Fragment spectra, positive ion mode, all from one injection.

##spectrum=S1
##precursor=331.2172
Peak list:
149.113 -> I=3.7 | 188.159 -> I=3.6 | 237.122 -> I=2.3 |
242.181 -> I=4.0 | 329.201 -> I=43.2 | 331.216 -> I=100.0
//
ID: Tentative composition C23H27N2+. This scan alone may not settle the call. RT 1.9 min.

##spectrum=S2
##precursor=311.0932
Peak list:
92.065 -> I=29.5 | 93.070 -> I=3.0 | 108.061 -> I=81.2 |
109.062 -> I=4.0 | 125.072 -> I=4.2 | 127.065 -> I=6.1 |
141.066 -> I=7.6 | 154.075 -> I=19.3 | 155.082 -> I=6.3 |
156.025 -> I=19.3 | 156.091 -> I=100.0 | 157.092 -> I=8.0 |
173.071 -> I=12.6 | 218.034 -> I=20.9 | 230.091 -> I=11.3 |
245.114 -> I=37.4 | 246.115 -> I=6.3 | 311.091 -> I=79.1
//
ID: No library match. No confident formula. RT 2.0 min.

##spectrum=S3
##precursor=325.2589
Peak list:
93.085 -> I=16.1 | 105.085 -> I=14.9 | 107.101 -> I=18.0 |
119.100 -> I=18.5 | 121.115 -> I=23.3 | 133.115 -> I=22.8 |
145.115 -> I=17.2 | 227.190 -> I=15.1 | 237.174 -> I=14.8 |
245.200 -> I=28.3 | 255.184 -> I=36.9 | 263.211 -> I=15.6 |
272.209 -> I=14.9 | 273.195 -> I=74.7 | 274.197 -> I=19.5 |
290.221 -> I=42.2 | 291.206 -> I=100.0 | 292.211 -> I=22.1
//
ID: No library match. No confident formula. Neutral losses: H2O + NH3 to 290.221. RT 2.1 min.

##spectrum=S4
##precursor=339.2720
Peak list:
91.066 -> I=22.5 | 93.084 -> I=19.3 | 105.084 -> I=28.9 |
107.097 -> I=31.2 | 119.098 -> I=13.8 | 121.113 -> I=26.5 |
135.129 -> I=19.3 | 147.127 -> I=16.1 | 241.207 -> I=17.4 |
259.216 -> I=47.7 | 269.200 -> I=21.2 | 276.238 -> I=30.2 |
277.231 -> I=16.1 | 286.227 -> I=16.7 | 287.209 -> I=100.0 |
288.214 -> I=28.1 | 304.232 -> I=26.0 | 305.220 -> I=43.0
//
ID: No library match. No confident formula. Neutral losses: H2O + NH3 to 304.232. RT 2.3 min.

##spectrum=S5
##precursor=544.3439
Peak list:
86.111 -> I=3.3 | 104.121 -> I=29.8 | 105.126 -> I=2.7 |
119.096 -> I=3.5 | 125.014 -> I=14.9 | 184.085 -> I=100.0 |
185.088 -> I=11.2 | 318.248 -> I=4.4 | 320.265 -> I=4.6 |
337.279 -> I=3.5 | 361.278 -> I=5.2 | 483.251 -> I=8.7 |
484.251 -> I=3.1 | 503.205 -> I=3.0 | 505.229 -> I=4.6 |
526.334 -> I=21.9 = C28H49NO6P+ (loss of H2O) | 527.337 -> I=4.1 | 544.343 -> I=22.1 = C28H51NO7P+ (precursor)
//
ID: Probably LPC 20:4, C28H50NO7P, as [M+H]+. This scan alone may not settle the call. Estimated probability 0.79. RT 3.4 min.

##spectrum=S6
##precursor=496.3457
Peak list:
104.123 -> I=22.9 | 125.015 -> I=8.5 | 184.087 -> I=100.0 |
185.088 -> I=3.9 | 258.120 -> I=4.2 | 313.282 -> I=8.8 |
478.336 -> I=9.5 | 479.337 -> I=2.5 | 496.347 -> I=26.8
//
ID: Tentative composition C24H51NO7P+. This scan alone may not settle the call. Estimated probability 0.84. RT 3.5 min.

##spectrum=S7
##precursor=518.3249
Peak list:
104.122 -> I=10.6 | 125.014 -> I=7.5 | 146.992 -> I=3.3 |
184.085 -> I=57.6 | 313.283 -> I=13.8 | 314.285 -> I=3.5 |
339.297 -> I=2.0 | 415.224 -> I=2.5 | 459.253 -> I=100.0 = C21H41NaO7P+ (loss of C3H9N) |
460.257 -> I=26.7 | 461.263 -> I=3.1 | 518.328 -> I=7.7 = C24H50NNaO7P+ (precursor)
//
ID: Probably LPC 16:0, C24H50NO7P, as [M+Na]+. Estimated probability 0.71. RT 3.6 min.

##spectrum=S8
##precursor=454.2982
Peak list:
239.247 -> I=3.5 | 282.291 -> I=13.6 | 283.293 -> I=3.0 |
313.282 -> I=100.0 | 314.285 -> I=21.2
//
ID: Ion formula C21H45NO7P+; adduct and structure open. This scan alone may not settle the call. RT 3.6 min.

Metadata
Sample origin: Mus musculus
Instrument: micrOTOF-Q II
Preparation in this study: Heart tissue extracted into aqueous and organic phases; analysed by LC-MS on a micrOTOF-Q II.
Treatment: infected with Trypanosoma cruzi
Extract: organic
Strain: C3H/HeJ
Material: heart tissue
Study: Determinants of Chagas disease progression
Accession: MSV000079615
